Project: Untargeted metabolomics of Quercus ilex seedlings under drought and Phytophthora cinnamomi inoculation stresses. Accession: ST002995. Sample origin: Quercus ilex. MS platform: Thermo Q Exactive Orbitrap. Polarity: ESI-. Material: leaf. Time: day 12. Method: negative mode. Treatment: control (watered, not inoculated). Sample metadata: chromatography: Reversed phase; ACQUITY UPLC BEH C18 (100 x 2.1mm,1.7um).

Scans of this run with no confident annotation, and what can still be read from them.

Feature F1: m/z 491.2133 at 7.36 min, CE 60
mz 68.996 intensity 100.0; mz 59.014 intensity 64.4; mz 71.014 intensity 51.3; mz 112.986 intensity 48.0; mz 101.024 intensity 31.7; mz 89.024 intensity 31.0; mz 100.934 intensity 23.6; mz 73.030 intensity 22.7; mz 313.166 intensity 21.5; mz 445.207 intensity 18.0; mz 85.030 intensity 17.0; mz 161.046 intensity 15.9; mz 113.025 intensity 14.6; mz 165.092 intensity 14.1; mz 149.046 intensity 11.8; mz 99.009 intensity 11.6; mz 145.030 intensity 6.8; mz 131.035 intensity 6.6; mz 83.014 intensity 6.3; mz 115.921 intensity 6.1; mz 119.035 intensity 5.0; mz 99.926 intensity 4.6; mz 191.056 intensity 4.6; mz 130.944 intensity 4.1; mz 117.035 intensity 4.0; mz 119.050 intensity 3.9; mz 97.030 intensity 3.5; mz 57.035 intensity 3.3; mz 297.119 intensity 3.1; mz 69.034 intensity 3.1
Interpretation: Ion formula C22H35O12-; adduct and structure open. Confidence 1.00.
Fragment ions: 59.014 = C2H3O2-; 71.014 = C3H3O2-; 73.030 = C3H5O2-; 83.014 = C4H3O2-; 85.030 = C4H5O2-; 89.024 = C3H5O3-; 99.009 = C4H3O3-; 101.024 = C4H5O3-; 113.025 = C5H5O3-; 119.035 = C4H7O4-; 131.035 = C5H7O4-; 145.030 = C9H5O2-; 149.046 = C5H9O5-; 161.046 = C6H9O5-; 165.092 = C10H13O2-; 191.056 = C7H11O6-; 313.166 = C16H25O6-; 445.207 = C21H33O10- loss of CH2O2

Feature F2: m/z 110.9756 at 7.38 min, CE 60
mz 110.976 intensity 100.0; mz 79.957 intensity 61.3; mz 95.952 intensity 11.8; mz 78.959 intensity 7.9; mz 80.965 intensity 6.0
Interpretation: [M-H]- of CH4O4S, probably Methyl bisulfate, COS(=O)(=O)O. Confidence 0.81.
Structure candidates for CH4O4S [M-H]-, most likely first: Methyl bisulfate, COS(=O)(=O)O, p=0.81; something else, p=0.19
Fragment ions: 80.965 = HO3S- loss of CH2O; 110.976 = CH3O4S- (precursor)

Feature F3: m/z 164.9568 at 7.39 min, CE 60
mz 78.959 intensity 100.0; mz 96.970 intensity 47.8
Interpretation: [M+Na-2H]- of CH5O6P; best candidate, uncertain: dihydroxymethyl dihydrogen phosphate, O=P(O)(O)OC(O)O. Another ion of the same compound would help confirm this. Confidence 0.58.
Fragment ions: 78.959 = O3P- loss of CH3NaO3; 96.970 = H2O4P- loss of CHNaO2

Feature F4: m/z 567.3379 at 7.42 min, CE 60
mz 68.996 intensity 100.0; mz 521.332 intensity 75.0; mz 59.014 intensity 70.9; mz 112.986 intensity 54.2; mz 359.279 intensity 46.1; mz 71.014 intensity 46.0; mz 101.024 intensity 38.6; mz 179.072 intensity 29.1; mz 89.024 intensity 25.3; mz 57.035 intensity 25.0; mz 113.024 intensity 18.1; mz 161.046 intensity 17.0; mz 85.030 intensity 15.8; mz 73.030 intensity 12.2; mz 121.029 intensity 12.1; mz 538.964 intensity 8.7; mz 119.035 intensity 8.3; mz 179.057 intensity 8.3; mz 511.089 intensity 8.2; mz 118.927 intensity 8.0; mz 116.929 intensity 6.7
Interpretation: Ion formula C27H51O12-; adduct and structure open. Confidence 0.96.
Fragment ions: 57.035 = C3H5O-; 59.014 = C2H3O2-; 71.014 = C3H3O2-; 73.030 = C3H5O2-; 85.030 = C4H5O2-; 89.024 = C3H5O3-; 101.024 = C4H5O3-; 113.024 = C5H5O3-; 119.035 = C4H7O4-; 121.029 = C7H5O2-; 161.046 = C6H9O5-; 179.057 = C6H11O6-; 179.072 = C10H11O3-; 521.332 = C26H49O10- loss of CH2O2

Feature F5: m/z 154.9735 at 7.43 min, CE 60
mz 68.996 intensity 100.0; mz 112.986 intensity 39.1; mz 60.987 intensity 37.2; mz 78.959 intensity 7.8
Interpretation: Likely inorganic or metal-containing ion. Confidence 0.80.

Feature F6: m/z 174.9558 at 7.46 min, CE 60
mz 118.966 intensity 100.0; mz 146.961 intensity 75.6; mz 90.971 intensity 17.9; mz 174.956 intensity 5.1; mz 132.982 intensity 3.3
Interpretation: Probably not a sample metabolite as such: calcium adduct ion, CaC3H3O6-. Confidence 0.89.

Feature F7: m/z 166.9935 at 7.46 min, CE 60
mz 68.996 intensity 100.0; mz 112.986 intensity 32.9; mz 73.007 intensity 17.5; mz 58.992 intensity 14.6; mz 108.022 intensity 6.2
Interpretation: [M-H]- of C3H2F6O, probably Hexafluoro-2-propanol, OC(C(F)(F)F)C(F)(F)F. Confidence 0.72.
Structure candidates for C3H2F6O [M-H]-, most likely first: Hexafluoro-2-propanol, OC(C(F)(F)F)C(F)(F)F, p=0.72; something else, p=0.28
Fragment ions: 68.996 = CF3- loss of C2HF3O

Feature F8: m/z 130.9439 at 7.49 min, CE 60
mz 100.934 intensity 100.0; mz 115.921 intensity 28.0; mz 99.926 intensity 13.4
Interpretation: Likely inorganic or metal-containing ion. Confidence 0.80.
